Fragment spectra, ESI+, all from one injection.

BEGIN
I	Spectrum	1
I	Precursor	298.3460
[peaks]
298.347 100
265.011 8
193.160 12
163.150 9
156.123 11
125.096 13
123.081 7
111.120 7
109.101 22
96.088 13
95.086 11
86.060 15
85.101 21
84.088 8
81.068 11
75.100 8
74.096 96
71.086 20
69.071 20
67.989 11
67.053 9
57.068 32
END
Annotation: Peaks explained: 85.101 C6H13+, 74.096 C4H12N+, 71.086 C5H11+. The ion is C20H44N+. Retention time: 16.9 min.

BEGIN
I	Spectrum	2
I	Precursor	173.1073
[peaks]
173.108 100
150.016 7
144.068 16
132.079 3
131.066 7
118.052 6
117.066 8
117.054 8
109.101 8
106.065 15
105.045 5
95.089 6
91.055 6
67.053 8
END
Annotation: The ion is C11H13N2+. Retention time: 16.9 min.

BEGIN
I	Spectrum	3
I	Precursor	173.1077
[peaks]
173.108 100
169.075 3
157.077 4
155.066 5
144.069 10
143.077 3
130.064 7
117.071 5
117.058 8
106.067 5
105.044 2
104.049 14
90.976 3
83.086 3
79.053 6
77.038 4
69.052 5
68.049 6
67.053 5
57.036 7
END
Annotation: Fragment formulas: 157.077 C10H9N2+, 117.071 C9H9+, 105.044 C6H5N2+, 104.049 C7H6N+, 77.038 C6H5+, 68.049 C4H6N+. Best ion formula, uncertain: C11H13N2+. Retention time: 17.0 min.

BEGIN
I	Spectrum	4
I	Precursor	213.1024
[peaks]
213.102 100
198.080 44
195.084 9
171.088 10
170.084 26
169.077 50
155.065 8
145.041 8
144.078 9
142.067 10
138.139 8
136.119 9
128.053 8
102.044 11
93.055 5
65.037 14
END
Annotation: Likely formula C13H12N2O ([M+H]+, ion C13H13N2O+). This scan alone may not settle the call. Retention time: 17.0 min.
Possible structures for C13H12N2O [M+H]+ (probability): Harmine, COc1ccc2c(c1)[nH]c1c(C)nccc12: 0.23; 6-Methoxyharman, COc1ccc2[nH]c3c(C)nccc3c2c1: 0.08; 7-methoxy-1-methyl-2H-pyrido[3,4-b]indole, COc1ccc2c3cc[nH]c(C)c-3nc2c1: 0.04; other: 0.65

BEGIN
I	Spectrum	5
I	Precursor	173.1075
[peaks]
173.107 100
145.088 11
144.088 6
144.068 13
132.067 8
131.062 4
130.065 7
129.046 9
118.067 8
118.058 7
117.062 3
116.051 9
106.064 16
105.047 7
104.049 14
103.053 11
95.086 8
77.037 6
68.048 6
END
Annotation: Assigned ions: 129.046 C8H5N2+, 106.064 C7H8N+, 95.086 C7H11+. The ion is C11H13N2+. Retention time: 17.0 min.

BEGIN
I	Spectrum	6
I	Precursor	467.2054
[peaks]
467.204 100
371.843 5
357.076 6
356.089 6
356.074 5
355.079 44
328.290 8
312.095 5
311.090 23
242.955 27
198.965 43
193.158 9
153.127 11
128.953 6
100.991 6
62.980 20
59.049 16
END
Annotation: Best ion formula, uncertain: C25H32NaO7+. This scan alone may not settle the call. Retention time: 17.0 min.

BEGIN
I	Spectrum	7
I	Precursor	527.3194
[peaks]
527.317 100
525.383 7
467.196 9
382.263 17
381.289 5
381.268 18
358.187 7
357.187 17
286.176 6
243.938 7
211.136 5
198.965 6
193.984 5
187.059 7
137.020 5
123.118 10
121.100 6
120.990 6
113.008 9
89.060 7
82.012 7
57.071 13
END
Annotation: Assigned ions: 357.187 C16H30NaO7+, 113.008 CH5O6+, 89.060 C4H9O2+. Best ion formula, uncertain: C26H48NaO9+. Retention time: 17.0 min.

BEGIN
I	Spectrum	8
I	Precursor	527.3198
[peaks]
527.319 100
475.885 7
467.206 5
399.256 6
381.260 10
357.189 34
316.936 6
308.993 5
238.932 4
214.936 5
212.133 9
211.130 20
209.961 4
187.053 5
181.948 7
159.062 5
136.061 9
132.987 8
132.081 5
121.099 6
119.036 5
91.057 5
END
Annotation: Fragments: 381.260 C20H38NaO5+, 211.130 C10H20NaO3+. [M+Na]+ of C26H48O9; a weak lead is Rha-C10-C10, CCCCCCCC(CC(=O)O)OC(=O)CC(CCCCCCC)OC1OC(C)C(O)C(O)C1O or something close to it. Retention time: 17.0 min.

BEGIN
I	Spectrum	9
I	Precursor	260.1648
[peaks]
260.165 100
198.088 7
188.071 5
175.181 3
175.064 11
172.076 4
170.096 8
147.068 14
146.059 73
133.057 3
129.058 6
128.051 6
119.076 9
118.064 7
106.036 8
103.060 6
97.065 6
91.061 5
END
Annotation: Fragments: 170.096 C12H12N+, 146.059 C9H8NO+. Tentatively 2-heptyl-3-hydroxy-4(1H)-Quinolone, CCCCCCCc1nc2ccccc2c(O)c1O (C16H21NO2, [M+H]+). Likely class: Quinolines and derivatives. Retention time: 17.0 min.
Possible structures for C16H21NO2 [M+H]+ (probability): 2-heptyl-3-hydroxy-4(1H)-Quinolone, CCCCCCCc1nc2ccccc2c(O)c1O: 0.66; other: 0.34

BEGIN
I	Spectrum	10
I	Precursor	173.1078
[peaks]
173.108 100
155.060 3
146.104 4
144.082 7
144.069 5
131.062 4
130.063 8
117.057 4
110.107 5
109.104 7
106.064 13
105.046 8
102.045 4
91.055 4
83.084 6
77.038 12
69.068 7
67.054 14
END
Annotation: Best ion formula, uncertain: C11H13N2+. This scan alone may not settle the call. Retention time: 17.0 min.

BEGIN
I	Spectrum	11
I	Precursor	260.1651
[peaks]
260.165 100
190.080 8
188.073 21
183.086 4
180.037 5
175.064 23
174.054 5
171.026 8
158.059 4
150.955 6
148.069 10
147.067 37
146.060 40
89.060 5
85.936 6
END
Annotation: Tentatively 2-heptyl-3-hydroxy-4(1H)-Quinolone, CCCCCCCc1nc2ccccc2c(O)c1O (C16H21NO2, [M+H]+). This scan alone may not settle the call. Retention time: 17.0 min.
Possible structures for C16H21NO2 [M+H]+ (probability): 2-heptyl-3-hydroxy-4(1H)-Quinolone, CCCCCCCc1nc2ccccc2c(O)c1O: 0.66; other: 0.34

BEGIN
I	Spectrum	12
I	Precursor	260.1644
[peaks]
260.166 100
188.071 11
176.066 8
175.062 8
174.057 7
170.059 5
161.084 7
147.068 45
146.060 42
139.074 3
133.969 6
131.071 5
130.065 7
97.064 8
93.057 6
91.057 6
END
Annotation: Main product ions: 188.071 C11H10NO2+, 146.060 C9H8NO+, 130.065 C9H8N+, 97.064 C6H9O+. Tentatively 2-heptyl-3-hydroxy-4(1H)-Quinolone, CCCCCCCc1nc2ccccc2c(O)c1O (C16H21NO2, [M+H]+). Likely class: Quinolines and derivatives. Retention time: 17.0 min.
Possible structures for C16H21NO2 [M+H]+ (probability): 2-heptyl-3-hydroxy-4(1H)-Quinolone, CCCCCCCc1nc2ccccc2c(O)c1O: 0.68; other: 0.32

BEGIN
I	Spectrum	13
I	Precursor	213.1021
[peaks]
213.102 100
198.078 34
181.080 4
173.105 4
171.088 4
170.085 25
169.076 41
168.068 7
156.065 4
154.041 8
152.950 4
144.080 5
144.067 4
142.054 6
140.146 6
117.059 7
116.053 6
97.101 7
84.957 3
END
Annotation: Peaks explained: 169.076 C11H9N2+, 144.080 C10H10N+. Likely Harmine, COc1ccc2c(c1)[nH]c1c(C)nccc12 (C13H12N2O, [M+H]+). Likely class: Harmala alkaloids. Retention time: 17.0 min.
Possible structures for C13H12N2O [M+H]+ (probability): Harmine, COc1ccc2c(c1)[nH]c1c(C)nccc12: 0.83; other: 0.17

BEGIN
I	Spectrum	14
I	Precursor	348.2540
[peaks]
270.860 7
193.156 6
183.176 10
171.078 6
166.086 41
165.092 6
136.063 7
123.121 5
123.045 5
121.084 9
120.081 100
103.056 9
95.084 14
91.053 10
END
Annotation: Best ion formula, uncertain: C21H34NO3+. This scan alone may not settle the call. Retention time: 17.0 min.

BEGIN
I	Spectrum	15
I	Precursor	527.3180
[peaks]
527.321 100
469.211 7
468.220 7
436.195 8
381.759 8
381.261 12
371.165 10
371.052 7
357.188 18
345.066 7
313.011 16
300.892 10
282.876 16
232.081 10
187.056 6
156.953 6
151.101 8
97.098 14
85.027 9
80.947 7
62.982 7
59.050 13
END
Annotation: Assigned ions: 357.188 C16H30NaO7+, 59.050 C3H7O+. [M+Na]+ of C26H48O9; a weak lead is Rha-C10-C10, CCCCCCCC(CC(=O)O)OC(=O)CC(CCCCCCC)OC1OC(C)C(O)C(O)C1O or something close to it. Retention time: 17.0 min.

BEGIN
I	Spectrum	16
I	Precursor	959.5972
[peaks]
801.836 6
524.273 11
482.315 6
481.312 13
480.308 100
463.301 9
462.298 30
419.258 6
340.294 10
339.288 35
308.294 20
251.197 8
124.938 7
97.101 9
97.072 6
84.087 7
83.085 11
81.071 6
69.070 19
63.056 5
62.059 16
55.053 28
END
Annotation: Low-mass fragments fit 69.070 C5H9+, 62.059 C2H8NO+, 55.053 C4H7+. Retention time: 17.1 min.

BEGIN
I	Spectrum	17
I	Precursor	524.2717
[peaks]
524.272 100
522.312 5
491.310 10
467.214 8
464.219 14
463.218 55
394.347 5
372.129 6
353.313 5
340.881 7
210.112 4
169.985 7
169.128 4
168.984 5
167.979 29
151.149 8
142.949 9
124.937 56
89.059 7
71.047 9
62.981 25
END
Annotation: Low-mass fragments fit 151.149 C11H19+, 89.059 C4H9O2+. Retention time: 17.1 min.

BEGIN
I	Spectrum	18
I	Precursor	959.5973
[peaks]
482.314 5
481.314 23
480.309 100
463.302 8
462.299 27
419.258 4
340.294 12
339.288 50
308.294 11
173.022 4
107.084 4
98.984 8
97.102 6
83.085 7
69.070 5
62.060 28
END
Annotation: Low-mass fragments fit 97.102 C7H13+, 83.085 C6H11+, 62.060 C2H8NO+. Retention time: 17.1 min.

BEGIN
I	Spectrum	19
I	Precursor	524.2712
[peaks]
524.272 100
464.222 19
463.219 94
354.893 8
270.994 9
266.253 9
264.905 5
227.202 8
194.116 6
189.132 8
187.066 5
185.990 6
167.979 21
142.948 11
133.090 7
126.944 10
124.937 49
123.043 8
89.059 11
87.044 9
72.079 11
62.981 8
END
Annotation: Low-mass fragments fit 89.059 C4H9O2+, 87.044 C4H7O2+. Retention time: 17.1 min.

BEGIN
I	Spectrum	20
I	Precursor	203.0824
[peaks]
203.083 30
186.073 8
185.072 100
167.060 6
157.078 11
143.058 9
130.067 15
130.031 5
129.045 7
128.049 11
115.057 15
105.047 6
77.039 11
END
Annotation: Likely Vasicinone, O=c1c2ccccc2nc2n1CCC2O (C11H10N2O2, [M+H]+). Likely class: Diazanaphthalenes. This scan alone may not settle the call. Retention time: 17.1 min.
Possible structures for C11H10N2O2 [M+H]+ (probability): Vasicinone, O=c1c2ccccc2nc2n1CCC2O: 0.80; other: 0.20

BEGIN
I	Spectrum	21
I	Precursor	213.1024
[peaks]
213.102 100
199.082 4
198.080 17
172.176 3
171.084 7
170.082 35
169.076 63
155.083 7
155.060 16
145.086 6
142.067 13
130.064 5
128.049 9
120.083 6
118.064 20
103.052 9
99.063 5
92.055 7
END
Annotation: The ion is C13H13N2O+. This scan alone may not settle the call. Retention time: 17.1 min.

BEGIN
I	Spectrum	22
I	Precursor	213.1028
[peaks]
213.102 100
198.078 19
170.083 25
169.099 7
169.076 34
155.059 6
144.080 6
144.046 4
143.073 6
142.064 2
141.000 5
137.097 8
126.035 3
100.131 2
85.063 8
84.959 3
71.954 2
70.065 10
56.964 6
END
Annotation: [M+H]+ of C13H12N2O; a weak lead is Harmine, COc1ccc2c(c1)[nH]c1c(C)nccc12 or something close to it. This scan alone may not settle the call. Retention time: 17.1 min.
Possible structures for C13H12N2O [M+H]+ (probability): Harmine, COc1ccc2c(c1)[nH]c1c(C)nccc12: 0.39; 6-Methoxyharman, COc1ccc2[nH]c3c(C)nccc3c2c1: 0.17; 7-methoxy-1-methyl-2H-pyrido[3,4-b]indole, COc1ccc2c3cc[nH]c(C)c-3nc2c1: 0.04; other: 0.40

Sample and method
Species: Pseudomonas aeruginosa
Mass spectrometer: timsTOF Pro
Preparation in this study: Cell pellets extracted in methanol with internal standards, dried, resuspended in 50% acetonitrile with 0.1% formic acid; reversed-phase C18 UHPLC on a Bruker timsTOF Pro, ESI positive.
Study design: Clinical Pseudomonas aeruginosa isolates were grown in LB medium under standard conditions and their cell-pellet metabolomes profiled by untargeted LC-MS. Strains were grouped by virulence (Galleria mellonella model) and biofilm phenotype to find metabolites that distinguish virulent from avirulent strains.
Sample metadata: medium: LB medium; strain: isolate F1764; material: bacterial cell pellet; time: grown to OD600 about 2; extract: methanol; method: reversed-phase C18 LC-MS, ESI positive, timsTOF Pro
Data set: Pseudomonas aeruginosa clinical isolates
Tags: Pseudomonas aeruginosa
